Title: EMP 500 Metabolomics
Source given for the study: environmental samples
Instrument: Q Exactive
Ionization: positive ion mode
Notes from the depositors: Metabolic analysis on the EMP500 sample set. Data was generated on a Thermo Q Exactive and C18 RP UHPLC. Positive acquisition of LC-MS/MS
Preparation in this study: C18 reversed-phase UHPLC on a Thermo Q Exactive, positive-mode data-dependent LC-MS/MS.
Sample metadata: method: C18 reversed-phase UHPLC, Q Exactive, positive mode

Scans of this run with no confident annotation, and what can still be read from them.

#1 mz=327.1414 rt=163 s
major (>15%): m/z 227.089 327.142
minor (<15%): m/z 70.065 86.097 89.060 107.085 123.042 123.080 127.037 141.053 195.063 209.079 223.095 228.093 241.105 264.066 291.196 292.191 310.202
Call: Low-mass fragments fit 89.060 C4H9O2+, 86.097 C5H12N+, 70.065 C4H8N+.

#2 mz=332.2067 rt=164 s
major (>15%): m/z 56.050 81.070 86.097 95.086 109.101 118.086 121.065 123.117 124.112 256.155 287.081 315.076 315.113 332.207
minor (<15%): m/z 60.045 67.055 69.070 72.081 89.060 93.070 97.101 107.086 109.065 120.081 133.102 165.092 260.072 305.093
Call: C16H30NO6+; most likely C16H29NO6 as [M+H]+. No structure assigned. A better scan would help confirm this. Estimated probability 0.78.
Assigned peaks: 56.050: C3H6N+ | 60.045: C2H6NO+ | 67.055: C5H7+ | 69.070: C5H9+ | 72.081: C4H10N+ | 81.070: C6H9+ | 86.097: C5H12N+ | 89.060: C4H9O2+ | 93.070: C7H9+ | 95.086: C7H11+ | 97.101: C7H13+ | 107.086: C8H11+ | 109.065: C7H9O+ | 109.101: C8H13+ | 118.086: C5H12NO2+ | 120.081: C8H10N+ | 121.065: C8H9O+ | 123.117: C9H15+ | 124.112: C8H14N+ | 133.102: C10H13+ | 165.092: C10H13O2+ | 256.155: C13H22NO4+ | 332.207: C16H30NO6+ (precursor)

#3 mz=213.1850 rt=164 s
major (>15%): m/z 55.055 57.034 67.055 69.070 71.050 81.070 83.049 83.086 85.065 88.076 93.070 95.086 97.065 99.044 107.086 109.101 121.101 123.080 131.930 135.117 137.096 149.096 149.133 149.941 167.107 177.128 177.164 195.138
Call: C13H25O2+; most likely C13H24O2 as [M+H]+. No structure assigned. Estimated probability 0.83.
Ranked candidates for C13H24O2 [M+H]+: 22% delta-Tridecalactone, CCCCCCCCC1CCCC(=O)O1 | 78% something else
Assigned peaks: 55.055: C4H7+ | 57.034: C3H5O+ | 67.055: C5H7+ | 69.070: C5H9+ | 71.050: C4H7O+ | 81.070: C6H9+ | 83.049: C5H7O+ | 83.086: C6H11+ | 85.065: C5H9O+ | 93.070: C7H9+ | 95.086: C7H11+ | 97.065: C6H9O+ | 99.044: C5H7O2+ | 107.086: C8H11+ | 109.101: C8H13+ | 135.117: C10H15+ | 149.133: C11H17+ | 177.164: C13H21+

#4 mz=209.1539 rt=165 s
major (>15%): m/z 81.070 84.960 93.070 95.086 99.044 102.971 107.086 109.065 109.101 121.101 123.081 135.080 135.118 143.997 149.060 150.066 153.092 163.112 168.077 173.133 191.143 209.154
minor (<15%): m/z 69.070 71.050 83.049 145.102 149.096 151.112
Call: C13H21O2+; most likely C13H20O2 as [M+H]+. No structure assigned. Estimated probability 0.77.
Assigned peaks: 69.070: C5H9+ | 71.050: C4H7O+ | 81.070: C6H9+ | 83.049: C5H7O+ | 93.070: C7H9+ | 95.086: C7H11+ | 99.044: C5H7O2+ | 107.086: C8H11+ | 109.065: C7H9O+ | 109.101: C8H13+ | 121.101: C9H13+ | 123.081: C8H11O+ | 135.080: C9H11O+ | 135.118: C10H15+ | 145.102: C11H13+ | 149.096: C10H13O+ | 151.112: C10H15O+ | 153.092: C9H13O2+ | 163.112: C11H15O+ | 173.133: C13H17+ | 191.143: C13H19O+ | 209.154: C13H21O2+ (precursor)

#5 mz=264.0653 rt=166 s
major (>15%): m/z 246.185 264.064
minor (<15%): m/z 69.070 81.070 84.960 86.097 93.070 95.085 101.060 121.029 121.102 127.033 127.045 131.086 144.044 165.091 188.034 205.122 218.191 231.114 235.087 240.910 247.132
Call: Low-mass fragments fit 86.097 C5H12N+, 81.070 C6H9+.

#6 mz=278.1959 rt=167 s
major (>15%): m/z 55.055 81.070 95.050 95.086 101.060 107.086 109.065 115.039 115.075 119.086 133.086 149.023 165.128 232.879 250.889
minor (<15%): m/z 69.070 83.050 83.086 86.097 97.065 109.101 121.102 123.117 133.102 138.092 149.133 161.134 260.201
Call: C13H28NO5+; most likely C13H24O5 as [M+NH4]+. No structure assigned. A better scan would help confirm this. Estimated probability 0.75.
Ranked candidates for C13H24O5 [M+NH4]+: 12% 9-(4-hydroxybutoxy)-9-oxononanoic acid, O=C(O)CCCCCCCC(=O)OCCCCO | 88% something else
Assigned peaks: 55.055: C4H7+ | 69.070: C5H9+ | 81.070: C6H9+ | 83.050: C5H7O+ | 83.086: C6H11+ | 95.050: C6H7O+ | 95.086: C7H11+ | 97.065: C6H9O+ | 101.060: C5H9O2+ | 107.086: C8H11+ | 109.065: C7H9O+ | 109.101: C8H13+ | 115.039: C5H7O3+ | 115.075: C6H11O2+ | 119.086: C9H11+ | 121.102: C9H13+ | 123.117: C9H15+ | 133.086: C6H13O3+ | 133.102: C10H13+ | 149.133: C11H17+ | 161.134: C12H17+ | 165.128: C11H17O+

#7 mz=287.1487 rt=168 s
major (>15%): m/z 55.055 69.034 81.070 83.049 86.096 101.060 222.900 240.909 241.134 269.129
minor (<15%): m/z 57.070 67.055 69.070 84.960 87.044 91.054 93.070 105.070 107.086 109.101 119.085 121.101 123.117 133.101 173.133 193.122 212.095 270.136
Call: Low-mass fragments fit 133.101 C10H13+, 123.117 C9H15+, 121.101 C9H13+, 119.085 C9H11+, 109.101 C8H13+, 107.086 C8H11+, 105.070 C8H9+, 93.070 C7H9+, 91.054 C7H7+, 87.044 C4H7O2+, 86.096 C5H12N+, 81.070 C6H9+, 69.070 C5H9+, 69.034 C4H5O+, 67.055 C5H7+, 57.070 C4H9+, 55.055 C4H7+. Possible markers: 86.096 (leucine or isoleucine immonium).

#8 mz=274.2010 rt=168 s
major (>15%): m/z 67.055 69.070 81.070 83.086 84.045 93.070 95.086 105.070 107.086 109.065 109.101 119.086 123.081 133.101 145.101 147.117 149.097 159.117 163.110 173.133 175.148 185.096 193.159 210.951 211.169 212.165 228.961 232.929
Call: Ion formula C14H28NO4+; adduct and structure open. A better scan would help confirm this. Estimated probability 0.96.
Assigned peaks: 67.055: C5H7+ | 69.070: C5H9+ | 81.070: C6H9+ | 83.086: C6H11+ | 93.070: C7H9+ | 95.086: C7H11+ | 105.070: C8H9+ | 107.086: C8H11+ | 109.065: C7H9O+ | 109.101: C8H13+ | 119.086: C9H11+ | 123.081: C8H11O+ | 133.101: C10H13+ | 145.101: C11H13+ | 147.117: C11H15+ | 149.097: C10H13O+ | 159.117: C12H15+ | 173.133: C13H17+ | 175.148: C13H19+ | 193.159: C13H21O+ | 211.169: C13H23O2+ | 212.165: C12H22NO2+

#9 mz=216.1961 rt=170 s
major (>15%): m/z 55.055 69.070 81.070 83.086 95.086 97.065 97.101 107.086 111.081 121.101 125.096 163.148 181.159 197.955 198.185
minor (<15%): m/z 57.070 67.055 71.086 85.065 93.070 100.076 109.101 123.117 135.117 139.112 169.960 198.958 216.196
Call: C12H26NO2+; most likely C12H25NO2 as [M+H]+. No structure assigned. Estimated probability 0.86.
Ranked candidates for C12H25NO2 [M+H]+: 16% 12-hydroxydodecanamide, NC(=O)CCCCCCCCCCCO | 4% 12-Aminododecanoic acid, NCCCCCCCCCCCC(=O)O | 80% something else
Assigned peaks: 55.055: C4H7+ | 57.070: C4H9+ | 67.055: C5H7+ | 69.070: C5H9+ | 71.086: C5H11+ | 81.070: C6H9+ | 83.086: C6H11+ | 85.065: C5H9O+ | 93.070: C7H9+ | 95.086: C7H11+ | 97.065: C6H9O+ | 97.101: C7H13+ | 100.076: C5H10NO+ | 107.086: C8H11+ | 109.101: C8H13+ | 111.081: C7H11O+ | 121.101: C9H13+ | 123.117: C9H15+ | 135.117: C10H15+ | 139.112: C9H15O+ | 163.148: C12H19+ | 181.159: C12H21O+ | 198.185: C12H24NO+ | 216.196: C12H26NO2+ (precursor)

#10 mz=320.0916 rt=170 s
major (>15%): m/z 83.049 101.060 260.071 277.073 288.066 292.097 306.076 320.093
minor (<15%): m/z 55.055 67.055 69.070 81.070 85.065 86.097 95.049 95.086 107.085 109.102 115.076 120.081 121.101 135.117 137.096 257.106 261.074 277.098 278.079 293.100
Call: Tentative composition C19H14NO4+. A better scan would help confirm this. Estimated probability 0.84.
Ranked candidates for C19H14NO4 [M]+: 19% Coptisine, c1c2c(cc3c1OCO3)-c1cc3ccc4c(c3c[n+]1CC2)OCO4 | 81% something else
Assigned peaks: 67.055: C5H7+ | 83.049: C5H7O+ | 95.049: C6H7O+ | 260.071: C17H10NO2+ | 277.073: C17H11NO3+• | 288.066: C18H10NO3+ | 292.097: C18H14NO3+ | 306.076: C18H12NO4+ | 320.093: C19H14NO4+ (precursor)

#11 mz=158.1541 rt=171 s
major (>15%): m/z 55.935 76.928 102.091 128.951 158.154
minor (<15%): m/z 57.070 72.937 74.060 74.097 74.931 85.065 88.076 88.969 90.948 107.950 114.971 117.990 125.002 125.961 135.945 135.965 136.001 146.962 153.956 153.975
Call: C9H20NO+; most likely C9H19NO as [M+H]+. No structure assigned.

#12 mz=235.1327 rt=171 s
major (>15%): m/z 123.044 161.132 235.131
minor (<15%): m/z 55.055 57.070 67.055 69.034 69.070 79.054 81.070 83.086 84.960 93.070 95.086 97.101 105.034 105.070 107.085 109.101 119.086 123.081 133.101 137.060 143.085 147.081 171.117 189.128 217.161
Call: Losses from the precursor: CH2O2 to 189.128, C2H2O3 to 161.132. Formula candidates: C14H19O3+ 0.88. Assuming C14H19O3+: assigned ions: 189.128 C13H17O+, 171.117 C13H15+, 161.132 C12H17+, 147.081 C10H11O+, 143.085 C11H11+, 137.060 C8H9O2+, 133.101 C10H13+, 123.081 C8H11O+, 123.044 C7H7O2+, 119.086 C9H11+, 109.101 C8H13+, 107.085 C8H11+, 105.070 C8H9+, 105.034 C7H5O+, 97.101 C7H13+, 95.086 C7H11+, 93.070 C7H9+, 83.086 C6H11+, 81.070 C6H9+, 79.054 C6H7+, 69.070 C5H9+, 69.034 C4H5O+, 67.055 C5H7+, 57.070 C4H9+, 55.055 C4H7+.

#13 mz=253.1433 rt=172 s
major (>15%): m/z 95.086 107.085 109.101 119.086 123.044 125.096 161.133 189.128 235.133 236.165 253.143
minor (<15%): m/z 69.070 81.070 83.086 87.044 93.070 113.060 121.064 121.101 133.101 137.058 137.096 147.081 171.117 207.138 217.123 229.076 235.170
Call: C14H21O4+; most likely C14H20O4 as [M+H]+. No structure assigned. Estimated probability 0.78.
Assigned peaks: 69.070: C5H9+ | 81.070: C6H9+ | 83.086: C6H11+ | 87.044: C4H7O2+ | 93.070: C7H9+ | 95.086: C7H11+ | 107.085: C8H11+ | 109.101: C8H13+ | 113.060: C6H9O2+ | 119.086: C9H11+ | 121.101: C9H13+ | 123.044: C7H7O2+ | 125.096: C8H13O+ | 133.101: C10H13+ | 137.096: C9H13O+ | 147.081: C10H11O+ | 161.133: C12H17+ | 171.117: C13H15+ | 189.128: C13H17O+ | 207.138: C13H19O2+ | 217.123: C14H17O2+ | 235.133: C14H19O3+ | 253.143: C14H21O4+ (precursor)

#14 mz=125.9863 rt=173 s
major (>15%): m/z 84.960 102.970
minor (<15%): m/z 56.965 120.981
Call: Reads as calcium adduct ion (CaC3H4NO2+). Estimated probability 0.65.

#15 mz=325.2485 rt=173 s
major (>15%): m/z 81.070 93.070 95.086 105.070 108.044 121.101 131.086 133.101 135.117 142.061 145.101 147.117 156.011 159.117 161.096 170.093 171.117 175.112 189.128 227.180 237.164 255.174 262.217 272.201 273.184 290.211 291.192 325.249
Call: Losses from the precursor: H2O + NH3 to 290.211. Low-mass fragments fit 159.117 C12H15+, 147.117 C11H15+, 145.101 C11H13+, 135.117 C10H15+, 133.101 C10H13+, 131.086 C10H11+, 121.101 C9H13+, 105.070 C8H9+, 95.086 C7H11+, 93.070 C7H9+, 81.070 C6H9+. Formula candidates: C18H33N2O3+ 0.30.

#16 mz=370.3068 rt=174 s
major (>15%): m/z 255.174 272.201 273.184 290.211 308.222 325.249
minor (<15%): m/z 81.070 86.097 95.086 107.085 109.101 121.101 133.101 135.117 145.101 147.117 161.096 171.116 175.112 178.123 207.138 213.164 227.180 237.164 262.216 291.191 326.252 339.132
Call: Losses from the precursor: C2H7N to 325.249. Low-mass fragments fit 147.117 C11H15+, 145.101 C11H13+, 135.117 C10H15+, 133.101 C10H13+, 121.101 C9H13+, 109.101 C8H13+, 107.085 C8H11+, 95.086 C7H11+, 86.097 C5H12N+, 81.070 C6H9+.

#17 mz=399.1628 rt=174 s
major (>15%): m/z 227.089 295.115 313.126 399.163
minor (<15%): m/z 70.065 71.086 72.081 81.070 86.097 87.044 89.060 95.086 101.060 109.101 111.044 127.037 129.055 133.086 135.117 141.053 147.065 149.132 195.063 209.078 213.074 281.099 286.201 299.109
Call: Low-mass fragments fit 135.117 C10H15+, 109.101 C8H13+, 95.086 C7H11+, 89.060 C4H9O2+, 87.044 C4H7O2+, 86.097 C5H12N+, 81.070 C6H9+, 72.081 C4H10N+, 71.086 C5H11+, 70.065 C4H8N+. Possible markers: 86.097 (leucine or isoleucine immonium), 70.065 (proline immonium).

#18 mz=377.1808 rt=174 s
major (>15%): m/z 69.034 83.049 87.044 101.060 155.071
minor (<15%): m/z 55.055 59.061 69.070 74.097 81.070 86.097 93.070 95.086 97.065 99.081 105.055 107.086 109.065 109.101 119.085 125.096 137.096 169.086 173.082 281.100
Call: Formula candidates: C17H29O9+ 0.75. Assuming C17H29O9+: fragment formulas: 281.100 C14H17O6+, 173.082 C8H13O4+, 169.086 C9H13O3+, 155.071 C8H11O3+, 137.096 C9H13O+, 125.096 C8H13O+, 109.101 C8H13+, 105.055 C4H9O3+, 101.060 C5H9O2+, 99.081 C6H11O+, 97.065 C6H9O+, 95.086 C7H11+, 93.070 C7H9+, 87.044 C4H7O2+, 83.049 C5H7O+, 81.070 C6H9+, 69.034 C4H5O+, 55.055 C4H7+.

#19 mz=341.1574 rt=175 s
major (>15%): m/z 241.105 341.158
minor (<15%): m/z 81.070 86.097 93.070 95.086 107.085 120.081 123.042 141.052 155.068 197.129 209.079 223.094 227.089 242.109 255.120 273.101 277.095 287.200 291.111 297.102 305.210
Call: C15H26NaO7+; most likely C15H26O7 as [M+Na]+. No structure assigned. Estimated probability 0.88.
Assigned peaks: 81.070: C6H9+ | 93.070: C7H9+ | 95.086: C7H11+ | 107.085: C8H11+ | 123.042: C5H8NaO2+ | 141.052: C5H10NaO3+ | 155.068: C6H12NaO3+ | 209.079: C9H14NaO4+ | 223.094: C10H16NaO4+ | 227.089: C9H16NaO5+ | 241.105: C10H18NaO5+ | 255.120: C11H20NaO5+ | 341.158: C15H26NaO7+ (precursor)
